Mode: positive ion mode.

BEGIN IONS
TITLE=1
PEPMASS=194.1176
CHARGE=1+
58.0656 15 C3H8N+
70.0654 4 C4H8N+
87.0443 5 C4H7O2+
105.0700 6 C8H9+
107.0491 5 C7H7O+
133.0651 7 C9H9O+
135.0441 51 C8H7O2+
135.0804 6 C9H11O+
161.0600 7
165.0543 4
170.9145 5
176.1071 4 C11H14NO+
188.9249 24
194.1176 100 C11H16NO2+ precursor
END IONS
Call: Ion C11H16NO2+, likely [M+H]+ of C11H15NO2; structure open. Estimated probability 0.74. Retention 37 s.

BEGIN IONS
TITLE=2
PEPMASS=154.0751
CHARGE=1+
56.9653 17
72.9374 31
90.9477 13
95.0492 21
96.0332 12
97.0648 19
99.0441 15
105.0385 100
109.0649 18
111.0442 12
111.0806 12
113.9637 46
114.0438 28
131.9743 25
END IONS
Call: Small ions: 111.0442 C6H7O2+, 109.0649 C7H9O+, 99.0441 C5H7O2+, 97.0648 C6H9O+, 95.0492 C6H7O+. Formula: undetermined. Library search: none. Retention 38 s.

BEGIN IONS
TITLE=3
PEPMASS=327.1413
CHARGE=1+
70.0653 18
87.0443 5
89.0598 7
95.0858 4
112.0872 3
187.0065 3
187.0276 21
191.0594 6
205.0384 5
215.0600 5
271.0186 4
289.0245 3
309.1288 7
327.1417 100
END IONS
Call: Small ions: 95.0858 C7H11+, 89.0598 C4H9O2+, 87.0443 C4H7O2+, 70.0653 C4H8N+. Often a marker: 89.0598 (polyethylene glycol unit), 70.0653 (proline immonium); isomers are possible. Formula: undetermined. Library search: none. Retention 38 s.

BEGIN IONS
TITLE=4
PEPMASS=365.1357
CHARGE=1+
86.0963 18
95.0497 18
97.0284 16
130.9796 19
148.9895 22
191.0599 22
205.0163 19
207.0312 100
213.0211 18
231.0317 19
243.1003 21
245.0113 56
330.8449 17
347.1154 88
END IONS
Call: Small ions: 97.0284 C5H5O2+, 95.0497 C6H7O+, 86.0963 C5H12N+. Often a marker: 86.0963 (leucine or isoleucine immonium); isomers are possible. Formula: undetermined. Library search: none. Retention 38 s.

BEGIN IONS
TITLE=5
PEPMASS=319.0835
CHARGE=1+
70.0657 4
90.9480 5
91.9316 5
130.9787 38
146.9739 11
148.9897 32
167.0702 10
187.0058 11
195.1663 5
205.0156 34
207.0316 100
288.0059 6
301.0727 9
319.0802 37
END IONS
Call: Likely iron adduct ion: FeC12H23O6+. Estimated probability 0.56. Retention 39 s.

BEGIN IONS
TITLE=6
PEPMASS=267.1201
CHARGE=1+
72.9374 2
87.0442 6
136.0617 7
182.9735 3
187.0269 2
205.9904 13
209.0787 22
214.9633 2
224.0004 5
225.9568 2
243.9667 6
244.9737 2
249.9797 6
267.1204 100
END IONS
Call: Tentative composition C12H20NaO5+. Retention 40 s.

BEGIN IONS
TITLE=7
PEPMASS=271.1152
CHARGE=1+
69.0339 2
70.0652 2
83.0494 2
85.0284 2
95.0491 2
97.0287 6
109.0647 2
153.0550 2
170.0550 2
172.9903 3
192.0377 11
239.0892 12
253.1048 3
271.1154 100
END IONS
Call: Mass differences fit H2O to 253.1048, CH4O to 239.0892. Small ions: 95.0491 C6H7O+, 85.0284 C4H5O2+, 83.0494 C5H7O+, 70.0652 C4H8N+, 69.0339 C4H5O+. Often a marker: 70.0652 (proline immonium); isomers are possible. Formula: undetermined. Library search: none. Retention 41 s.

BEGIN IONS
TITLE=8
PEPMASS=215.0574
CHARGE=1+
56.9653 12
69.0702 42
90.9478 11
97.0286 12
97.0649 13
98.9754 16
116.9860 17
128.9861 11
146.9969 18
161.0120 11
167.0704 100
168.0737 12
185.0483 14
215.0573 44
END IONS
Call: Mass differences fit CH2O to 185.0483. Small ions: 97.0649 C6H9O+, 97.0286 C5H5O2+, 69.0702 C5H9+. Formula: undetermined. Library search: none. Retention 41 s.

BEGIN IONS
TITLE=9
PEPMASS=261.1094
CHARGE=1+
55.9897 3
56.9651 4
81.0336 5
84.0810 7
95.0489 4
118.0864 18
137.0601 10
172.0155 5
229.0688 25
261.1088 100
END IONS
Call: Small ions: 118.0864 C5H12NO2+, 84.0810 C5H10N+, 81.0336 C5H5O+. Often a marker: 84.0810 (lysine or pipecolate immonium); isomers are possible. Formula: undetermined. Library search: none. Retention 41 s.

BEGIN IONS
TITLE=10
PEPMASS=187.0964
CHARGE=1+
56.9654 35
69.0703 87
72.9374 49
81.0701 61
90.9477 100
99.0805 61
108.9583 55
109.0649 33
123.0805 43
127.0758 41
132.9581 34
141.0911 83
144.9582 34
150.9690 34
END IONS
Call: Ion C9H15O4+, likely [M+H]+ of C9H14O4; structure open. Retention 42 s.

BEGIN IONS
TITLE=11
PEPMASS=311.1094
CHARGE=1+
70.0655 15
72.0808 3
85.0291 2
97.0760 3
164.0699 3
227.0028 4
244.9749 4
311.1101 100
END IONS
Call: Small ions: 97.0760 C5H9N2+, 85.0291 C4H5O2+, 72.0808 C4H10N+, 70.0655 C4H8N+. Often a marker: 70.0655 (proline immonium); isomers are possible. Ranked ion formulas (unconfirmed): C11H15N6O5+ 0.23. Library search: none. Retention 43 s.

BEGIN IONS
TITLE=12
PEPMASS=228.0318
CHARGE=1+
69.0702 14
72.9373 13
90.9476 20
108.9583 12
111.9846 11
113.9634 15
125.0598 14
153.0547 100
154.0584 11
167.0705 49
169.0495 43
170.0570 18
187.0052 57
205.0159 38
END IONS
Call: Likely iron adduct ion: FeC8H14NO3+. This scan alone may not settle the call. Estimated probability 0.81. Retention 43 s.

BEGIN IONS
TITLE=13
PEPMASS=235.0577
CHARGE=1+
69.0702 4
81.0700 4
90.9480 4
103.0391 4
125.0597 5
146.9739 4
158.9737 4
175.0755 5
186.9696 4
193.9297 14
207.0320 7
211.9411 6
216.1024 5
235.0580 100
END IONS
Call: Small ions: 125.0597 C7H9O2+, 103.0391 C4H7O3+, 81.0700 C6H9+, 69.0702 C5H9+. Formula: undetermined. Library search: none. Retention 44 s.

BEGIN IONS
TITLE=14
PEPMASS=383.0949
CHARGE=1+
185.0422 26 C6H10NaO5+
189.0436 1
221.0425 16 C9H10NaO5+
222.0462 1
335.0807 1
353.0910 1
383.0952 100 C15H20NaO10+ precursor
END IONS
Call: [M+Na]+ of C15H20O10; probably Benzoic acid + 1O, 2MeO, O-Hex, COc1cc(C(=O)OC2OC(CO)C(O)C(O)C2O)cc(OC)c1O or a near isomer. Class: Tannins. Estimated probability 0.80. Retention 44 s.
Possible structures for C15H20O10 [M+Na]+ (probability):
- Benzoic acid + 1O, 2MeO, O-Hex, COc1cc(C(=O)OC2OC(CO)C(O)C(O)C2O)cc(OC)c1O 13%
- Glucosyringic acid, COc1cc(C(=O)O)cc(OC)c1OC1OC(CO)C(O)C(O)C1O 4%
- something else 83%

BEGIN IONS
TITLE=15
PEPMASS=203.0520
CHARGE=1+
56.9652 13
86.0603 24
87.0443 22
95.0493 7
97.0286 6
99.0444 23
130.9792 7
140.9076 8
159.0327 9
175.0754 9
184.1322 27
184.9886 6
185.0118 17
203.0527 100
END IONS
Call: Tentative composition C6H12NaO6+. Retention 44 s.

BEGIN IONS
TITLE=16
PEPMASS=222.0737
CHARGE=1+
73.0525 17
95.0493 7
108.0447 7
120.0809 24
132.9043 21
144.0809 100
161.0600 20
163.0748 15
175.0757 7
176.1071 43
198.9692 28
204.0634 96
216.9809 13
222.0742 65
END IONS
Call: Mass differences fit H2O to 204.0634. Small ions: 120.0809 C8H10N+, 108.0447 C6H6NO+, 95.0493 C6H7O+. Often a marker: 120.0809 (phenylalanine immonium); isomers are possible. Formula: undetermined. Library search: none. Retention 46 s.

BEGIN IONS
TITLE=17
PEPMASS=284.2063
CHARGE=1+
89.0598 89 C4H9O2+
133.0860 81 C6H13O3+
163.0390 11
177.1129 8
195.1231 4
218.9739 7
221.9610 11
235.9415 9
236.9842 19
239.1491 100 C10H23O6+
239.9720 7
240.1519 4
250.9629 7
254.9960 14
END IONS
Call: Ion C12H30NO6+, likely [M+NH4]+ of C12H26O6; structure open. This scan alone may not settle the call. Estimated probability 0.86. Retention 46 s.
Possible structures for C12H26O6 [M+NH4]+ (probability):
- 3,6,9,12,15-Pentaoxaheptadecan-1-ol, CCOCCOCCOCCOCCOCCO 39%
- something else 61%

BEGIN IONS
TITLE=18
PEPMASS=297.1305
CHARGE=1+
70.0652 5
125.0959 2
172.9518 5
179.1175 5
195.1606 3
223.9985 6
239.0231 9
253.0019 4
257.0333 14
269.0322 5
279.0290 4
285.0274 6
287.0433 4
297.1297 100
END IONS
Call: Small ions: 70.0652 C4H8N+. Often a marker: 70.0652 (proline immonium); isomers are possible. Formula: undetermined. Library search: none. Retention 47 s.

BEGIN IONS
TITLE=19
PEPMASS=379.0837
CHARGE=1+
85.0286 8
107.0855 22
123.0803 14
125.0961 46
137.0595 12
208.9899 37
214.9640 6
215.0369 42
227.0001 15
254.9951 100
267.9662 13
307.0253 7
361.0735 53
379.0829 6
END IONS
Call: Mass differences fit H2O to 361.0735. Ranked ion formulas (unconfirmed): C18H19O7S+ 0.59. Top candidate: [M+H]+ of C18H18O7S. Assuming C18H19O7S+: fragment formulas: 361.0735 C18H17O6S+, 254.9951 C10H7O6S+, 227.0001 C9H7O5S+, 215.0369 C9H11O4S+, 208.9899 C9H5O4S+, 137.0595 C8H9O2+, 107.0855 C8H11+, 85.0286 C4H5O2+. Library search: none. Retention 48 s.

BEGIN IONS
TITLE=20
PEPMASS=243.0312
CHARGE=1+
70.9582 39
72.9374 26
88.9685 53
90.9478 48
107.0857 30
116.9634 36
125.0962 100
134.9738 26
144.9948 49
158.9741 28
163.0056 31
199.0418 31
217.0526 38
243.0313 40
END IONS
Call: Likely iron adduct ion: FeC9H15O4+. Estimated probability 0.90. Retention 48 s.

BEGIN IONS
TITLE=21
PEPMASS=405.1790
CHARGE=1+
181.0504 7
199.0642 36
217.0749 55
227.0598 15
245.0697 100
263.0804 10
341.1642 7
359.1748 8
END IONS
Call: Ranked ion formulas (unconfirmed): C16H29N4O6S+ 0.18. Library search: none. Retention 49 s.

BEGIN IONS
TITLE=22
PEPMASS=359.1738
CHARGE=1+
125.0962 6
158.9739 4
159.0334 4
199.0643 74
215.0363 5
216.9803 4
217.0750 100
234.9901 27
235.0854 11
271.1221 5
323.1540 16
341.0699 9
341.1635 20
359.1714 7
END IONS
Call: Mass differences fit H2O to 341.1635, 2 H2O to 323.1540. Ranked ion formulas (unconfirmed): C14H33O6P2+ 0.56; C15H27N4O4S+ 0.10. Top candidate: [M+H]+ of C14H32O6P2. Assuming C14H33O6P2+: main product ions: 341.1635 C14H31O5P2+, 323.1540 C14H29O4P2+, 271.1221 C10H25O4P2+, 235.0854 C6H21O5P2+, 217.0750 C6H19O4P2+, 199.0643 C6H17O3P2+, 159.0334 C3H13O3P2+. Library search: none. Retention 49 s.

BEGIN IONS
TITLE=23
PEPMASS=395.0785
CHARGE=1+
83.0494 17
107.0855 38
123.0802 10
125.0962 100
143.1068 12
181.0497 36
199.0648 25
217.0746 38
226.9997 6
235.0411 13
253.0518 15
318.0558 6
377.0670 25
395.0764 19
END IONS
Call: Small ions: 143.1068 C8H15O2+, 107.0855 C8H11+, 83.0494 C5H7O+. Formula: undetermined. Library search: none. Retention 49 s.

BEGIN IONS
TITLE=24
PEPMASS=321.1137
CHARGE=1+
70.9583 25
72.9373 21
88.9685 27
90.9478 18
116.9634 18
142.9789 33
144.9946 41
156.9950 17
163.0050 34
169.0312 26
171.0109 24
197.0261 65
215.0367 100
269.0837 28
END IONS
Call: Likely iron adduct ion: FeC16H25O3+. Estimated probability 0.92. Retention 49 s.

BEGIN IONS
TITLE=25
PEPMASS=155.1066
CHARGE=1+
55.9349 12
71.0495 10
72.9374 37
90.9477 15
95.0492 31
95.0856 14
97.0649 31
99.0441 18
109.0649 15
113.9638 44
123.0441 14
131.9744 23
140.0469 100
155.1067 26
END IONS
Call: Ion C9H15O2+, likely [M+H]+ of C9H14O2; structure open. Some main peaks are unassigned, so the spectrum may be mixed. Retention 50 s.

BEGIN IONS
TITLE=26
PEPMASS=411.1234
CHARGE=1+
107.0855 22 C8H11+
125.0962 85
126.0994 5
143.1068 98 C8H15O2+
199.0650 9
215.0365 37
217.0748 8
233.0031 46
233.0471 6
251.0133 100
257.0328 6
339.1280 6
381.1214 6
411.1267 19 C17H24NaO10+ precursor
END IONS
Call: Tentative composition C17H24NaO10+. This scan alone may not settle the call. Estimated probability 0.84. Retention 51 s.

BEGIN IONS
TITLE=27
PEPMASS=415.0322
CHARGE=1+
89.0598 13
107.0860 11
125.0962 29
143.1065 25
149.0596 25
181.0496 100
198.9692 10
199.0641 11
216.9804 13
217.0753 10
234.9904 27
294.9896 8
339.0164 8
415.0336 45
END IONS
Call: Small ions: 107.0860 C8H11+, 89.0598 C4H9O2+. Formula: undetermined. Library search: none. Retention 51 s.

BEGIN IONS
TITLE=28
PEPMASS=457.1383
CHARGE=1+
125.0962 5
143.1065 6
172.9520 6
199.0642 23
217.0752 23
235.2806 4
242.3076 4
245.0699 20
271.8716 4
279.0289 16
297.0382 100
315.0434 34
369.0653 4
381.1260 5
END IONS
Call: Ranked ion formulas (unconfirmed): C18H25N4O8S+ 0.19. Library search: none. Retention 52 s.

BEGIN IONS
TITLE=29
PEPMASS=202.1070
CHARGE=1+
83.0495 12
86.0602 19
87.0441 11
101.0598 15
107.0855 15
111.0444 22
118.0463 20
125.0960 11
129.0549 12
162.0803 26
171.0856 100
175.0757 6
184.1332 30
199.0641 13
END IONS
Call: The ion is C9H16NO4+. This scan alone may not settle the call. Some main peaks are unassigned, so the spectrum may be mixed. Retention 52 s.

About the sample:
Acquired on: Q Exactive
Run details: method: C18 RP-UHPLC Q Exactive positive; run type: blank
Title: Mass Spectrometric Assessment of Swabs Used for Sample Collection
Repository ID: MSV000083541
